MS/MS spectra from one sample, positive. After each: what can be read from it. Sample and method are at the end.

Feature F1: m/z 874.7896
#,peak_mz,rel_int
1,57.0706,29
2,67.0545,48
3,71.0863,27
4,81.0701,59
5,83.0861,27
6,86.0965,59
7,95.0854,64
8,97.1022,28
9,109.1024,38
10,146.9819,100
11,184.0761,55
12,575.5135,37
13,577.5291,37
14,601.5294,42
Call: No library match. No confident formula. Fragments with one fitting formula: 97.1022 C7H13+, 95.0854 C7H11+, 86.0965 C5H12N+, 83.0861 C6H11+, 81.0701 C6H9+, 71.0863 C5H11+, 67.0545 C5H7+, 57.0706 C4H9+. RT 6.7 min.

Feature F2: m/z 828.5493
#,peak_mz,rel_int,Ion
1,67.0549,4,
2,81.0705,8,C6H9+
3,86.0964,62,C5H12N+
4,93.0705,3,
5,95.0863,11,C7H11+
6,105.0706,4,C8H9+
7,146.9818,100,C2H5NaO4P+
8,184.0734,29,
9,226.9539,3,
10,310.8450,2,
11,585.2552,2,
12,641.5947,3,
13,645.4818,24,
14,646.5024,12,
Call: Likely the lipid PC 38:6 (C46H80NO8P, [M+Na]+). (p = 0.88). RT 6.7 min.

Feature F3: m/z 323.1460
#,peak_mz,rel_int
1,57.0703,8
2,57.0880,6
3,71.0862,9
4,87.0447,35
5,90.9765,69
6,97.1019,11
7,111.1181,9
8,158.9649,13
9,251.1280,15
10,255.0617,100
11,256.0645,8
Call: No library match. No confident formula. Fragments with one fitting formula: 97.1019 C7H13+, 87.0447 C4H7O2+, 71.0862 C5H11+, 57.0703 C4H9+. RT 6.7 min.

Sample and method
Source: Homo sapiens
Mass spectrometer: Q Exactive
Preparation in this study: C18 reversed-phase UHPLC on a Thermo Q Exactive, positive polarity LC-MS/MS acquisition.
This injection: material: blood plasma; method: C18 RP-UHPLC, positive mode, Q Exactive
Title: ONR HumanStudy
MassIVE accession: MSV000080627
